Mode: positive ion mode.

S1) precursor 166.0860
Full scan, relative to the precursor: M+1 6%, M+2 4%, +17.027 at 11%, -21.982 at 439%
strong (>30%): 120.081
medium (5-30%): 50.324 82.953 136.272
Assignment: Ion C9H12NO2+, likely [M+H]+ of C9H11NO2; structure open. This scan alone may not settle the call. Retention 395 s. Collision energy 50.
Chance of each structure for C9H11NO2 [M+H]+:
Phenylalanine, NC(Cc1ccccc1)C(=O)O, p=13%
something else, p=87%
Peak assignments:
120.081 C8H10N+ (CH2O2 lost)

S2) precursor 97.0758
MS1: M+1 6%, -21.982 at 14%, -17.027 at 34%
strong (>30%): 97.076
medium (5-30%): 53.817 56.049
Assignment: Best ion formula, uncertain: C5H9N2+. This scan alone may not settle the call. Retention 395 s. Collision energy 50.
Peak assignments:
97.076 precursor
56.049 C3H6N+ (C2H3N lost)

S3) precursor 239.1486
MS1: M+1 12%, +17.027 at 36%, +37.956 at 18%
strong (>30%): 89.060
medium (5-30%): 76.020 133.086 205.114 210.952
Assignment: [M+H]+ of C10H22O6; best candidate, uncertain: pentaethylene glycol, OCCOCCOCCOCCOCCO. Retention 396 s. Collision energy 50.
Chance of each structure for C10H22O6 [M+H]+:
pentaethylene glycol, OCCOCCOCCOCCOCCO, p=59%
something else, p=41%
Peak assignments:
133.086 C6H13O3+
89.060 C4H9O2+

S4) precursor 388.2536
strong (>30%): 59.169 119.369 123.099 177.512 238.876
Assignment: Best ion formula, uncertain: C16H38NO9+. This scan alone may not settle the call. Much of the strong signal is not assigned to this ion. The spectrum may be mixed. Retention 395 s. Collision energy 50.

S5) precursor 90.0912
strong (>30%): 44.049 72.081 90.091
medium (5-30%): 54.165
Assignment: Ion C4H12NO+, likely [M+H]+ of C4H11NO; structure open. Class: Organonitrogen compounds. The spectrum may be mixed. Retention 394 s. Collision energy 50.
Chance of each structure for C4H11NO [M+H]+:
Dimethylethanolamine, CN(C)CCO, p=33%
2-(ethylamino)ethanol, CCNCCO, p=27%
something else, p=40%
Peak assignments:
90.091 precursor
72.081 C4H10N+ (H2O lost)
44.049 C2H6N+ (C2H6O lost)

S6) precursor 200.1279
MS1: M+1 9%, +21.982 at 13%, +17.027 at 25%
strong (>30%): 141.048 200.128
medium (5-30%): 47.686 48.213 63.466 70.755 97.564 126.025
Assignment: Best ion formula, uncertain: C10H18NO3+. This scan alone may not settle the call. Much of the strong signal is not assigned to this ion. Retention 395 s. Collision energy 50.

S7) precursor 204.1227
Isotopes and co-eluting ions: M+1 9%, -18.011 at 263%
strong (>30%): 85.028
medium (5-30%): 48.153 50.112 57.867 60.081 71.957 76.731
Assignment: The ion is C9H18NO4+. Retention 396 s. Collision energy 50.
Peak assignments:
85.028 C4H5O2+
60.081 C3H10N+

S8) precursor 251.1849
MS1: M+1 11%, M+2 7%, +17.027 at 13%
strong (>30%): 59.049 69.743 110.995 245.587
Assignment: The ion is C12H27O5+. This scan alone may not settle the call. Much of the strong signal is not assigned to this ion. Retention 395 s. Collision energy 50.

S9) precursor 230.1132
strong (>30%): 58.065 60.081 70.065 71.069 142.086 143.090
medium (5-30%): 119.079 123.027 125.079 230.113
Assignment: Low-mass fragments fit 142.086 C7H12NO2+, 70.065 C4H8N+, 60.081 C3H10N+, 58.065 C3H8N+. Possible markers: 70.065 (proline immonium). No confident formula. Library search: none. The spectrum may be mixed. Retention 396 s. Collision energy 50.

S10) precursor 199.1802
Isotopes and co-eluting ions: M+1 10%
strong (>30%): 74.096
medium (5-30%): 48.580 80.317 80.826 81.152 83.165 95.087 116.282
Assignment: The ion is C11H23N2O+. This scan alone may not settle the call. Much of the strong signal is not assigned to this ion. Retention 395 s. Collision energy 50.

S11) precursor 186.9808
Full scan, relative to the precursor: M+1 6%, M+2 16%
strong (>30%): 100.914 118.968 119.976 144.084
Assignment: Likely inorganic or metal-containing ion. Retention 394 s. Collision energy 50.

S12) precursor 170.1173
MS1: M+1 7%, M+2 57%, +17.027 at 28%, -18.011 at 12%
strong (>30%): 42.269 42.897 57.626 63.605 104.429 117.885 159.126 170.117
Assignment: Best ion formula, uncertain: C9H16NO2+. This scan alone may not settle the call. Much of the strong signal is not assigned to this ion. Retention 396 s. Collision energy 50.

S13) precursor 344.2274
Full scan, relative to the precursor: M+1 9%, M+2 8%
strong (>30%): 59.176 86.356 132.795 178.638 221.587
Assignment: Best ion formula, uncertain: C14H34NO8+. This scan alone may not settle the call. Much of the strong signal is not assigned to this ion. Retention 394 s. Collision energy 50.

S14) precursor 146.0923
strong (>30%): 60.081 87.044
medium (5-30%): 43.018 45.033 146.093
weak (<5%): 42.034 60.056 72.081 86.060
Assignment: [M+H]+ of C5H11N3O2; best candidate, uncertain: 4-guanidinobutanoic acid, NC(N)=NCCCC(=O)O. Class: Carboxylic acids and derivatives. The spectrum may be mixed. Retention 396 s. Collision energy 50.
Chance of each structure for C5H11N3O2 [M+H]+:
4-guanidinobutanoic acid, NC(N)=NCCCC(=O)O, p=63%
something else, p=37%
Peak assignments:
146.093 precursor
87.044 C4H7O2+ (CH5N3 lost)
60.081 C3H10N+ (C2H2N2O2 lost)
45.033 C2H5O+
43.018 C2H3O+

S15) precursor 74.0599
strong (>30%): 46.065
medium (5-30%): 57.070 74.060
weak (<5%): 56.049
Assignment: Ion C3H8NO+, likely [M+H]+ of C3H7NO; structure open. The spectrum may be mixed. Retention 395 s. Collision energy 50.
Chance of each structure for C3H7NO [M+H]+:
Dimethylformamide, CN(C)C=O, p=49%
N-Methylacetamide, CNC(C)=O, p=11%
something else, p=40%
Peak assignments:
74.060 precursor
56.049 C3H6N+ (H2O lost)
46.065 C2H8N+ (CO lost)

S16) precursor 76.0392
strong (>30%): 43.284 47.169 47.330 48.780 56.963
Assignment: Best ion formula, uncertain: C2H6NO2+. This scan alone may not settle the call. Much of the strong signal is not assigned to this ion. Retention 394 s. Collision energy 50.

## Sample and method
Mass spectrometer: Thermo Orbitrap Exploris 240
Run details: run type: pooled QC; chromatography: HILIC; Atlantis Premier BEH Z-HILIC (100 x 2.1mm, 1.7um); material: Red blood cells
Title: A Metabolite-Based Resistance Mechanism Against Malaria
